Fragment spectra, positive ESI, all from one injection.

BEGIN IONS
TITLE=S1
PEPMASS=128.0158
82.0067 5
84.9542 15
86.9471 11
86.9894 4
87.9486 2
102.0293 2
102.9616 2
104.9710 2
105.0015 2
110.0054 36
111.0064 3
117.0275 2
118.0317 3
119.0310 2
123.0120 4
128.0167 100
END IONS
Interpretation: Losses from the precursor: H2O to 110.0054. Tentatively Pyrithione, On1ccccc1=S (C5H5NOS, [M+H]+). Likely class: Pyridines and derivatives. Observed at 0.2 min.
Candidates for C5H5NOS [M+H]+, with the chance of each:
Pyrithione, On1ccccc1=S, p=0.63
other, p=0.37

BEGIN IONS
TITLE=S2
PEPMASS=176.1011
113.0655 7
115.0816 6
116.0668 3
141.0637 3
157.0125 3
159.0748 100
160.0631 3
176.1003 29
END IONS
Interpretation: Losses from the precursor: NH3 to 159.0748. Tentatively Citrulline, NC(=O)NCCCC(N)C(=O)O (C6H13N3O3, [M+H]+). Likely class: Carboxylic acids and derivatives. This scan alone may not settle the call. Observed at 0.3 min.
Candidates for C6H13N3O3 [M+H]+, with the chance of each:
Citrulline, NC(=O)NCCCC(N)C(=O)O, p=0.63
other, p=0.37

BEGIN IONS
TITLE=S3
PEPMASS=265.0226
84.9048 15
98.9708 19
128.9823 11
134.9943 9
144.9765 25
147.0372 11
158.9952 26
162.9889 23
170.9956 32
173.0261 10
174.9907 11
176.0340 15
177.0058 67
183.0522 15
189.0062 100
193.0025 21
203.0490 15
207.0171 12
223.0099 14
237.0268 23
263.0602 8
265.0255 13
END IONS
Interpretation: Losses from the precursor: CO to 237.0268, C2H2O to 223.0099. No confident formula. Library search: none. Observed at 0.2 min.

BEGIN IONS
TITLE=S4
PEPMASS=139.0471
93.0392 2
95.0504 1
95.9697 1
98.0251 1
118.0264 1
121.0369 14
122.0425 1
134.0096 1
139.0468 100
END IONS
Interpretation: Losses from the precursor: H2O to 121.0369. Composition C4H8N2NaO2+; not identified further. This scan alone may not settle the call. Observed at 0.3 min.

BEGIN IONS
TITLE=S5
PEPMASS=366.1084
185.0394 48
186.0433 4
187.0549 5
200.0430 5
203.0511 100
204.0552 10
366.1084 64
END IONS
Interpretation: Ranked ion formulas (unconfirmed): C19H16N3O5+ (100% of fragment height). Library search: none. Observed at 0.2 min.

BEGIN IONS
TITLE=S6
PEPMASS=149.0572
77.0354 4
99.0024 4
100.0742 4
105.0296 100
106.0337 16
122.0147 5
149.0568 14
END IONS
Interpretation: Likely formula C7H10O2 ([M+Na]+, ion C7H10NaO2+). This scan alone may not settle the call. Observed at 0.0 min.

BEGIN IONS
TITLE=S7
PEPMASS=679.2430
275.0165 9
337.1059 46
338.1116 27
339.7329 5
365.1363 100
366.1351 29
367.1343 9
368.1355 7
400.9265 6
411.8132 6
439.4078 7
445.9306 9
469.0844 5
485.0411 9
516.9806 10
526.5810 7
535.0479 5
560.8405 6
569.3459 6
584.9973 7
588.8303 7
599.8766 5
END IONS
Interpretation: Ranked ion formulas (unconfirmed): C29H43O18+ (55% of fragment height). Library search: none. Observed at 0.2 min.

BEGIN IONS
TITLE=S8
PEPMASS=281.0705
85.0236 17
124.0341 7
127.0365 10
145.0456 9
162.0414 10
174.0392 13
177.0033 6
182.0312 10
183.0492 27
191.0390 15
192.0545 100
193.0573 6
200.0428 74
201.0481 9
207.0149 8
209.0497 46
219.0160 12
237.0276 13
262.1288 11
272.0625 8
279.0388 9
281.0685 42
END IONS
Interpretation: Reads as calcium adduct ion (CaC12H17O5+). Observed at 0.3 min.

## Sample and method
Source: Homo sapiens
Acquired on: maXis
Study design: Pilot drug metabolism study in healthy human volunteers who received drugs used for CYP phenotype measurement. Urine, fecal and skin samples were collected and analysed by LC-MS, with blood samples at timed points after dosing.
Sample: clinical group: healthy; material: skin
Dataset: DrugMetabolism
MassIVE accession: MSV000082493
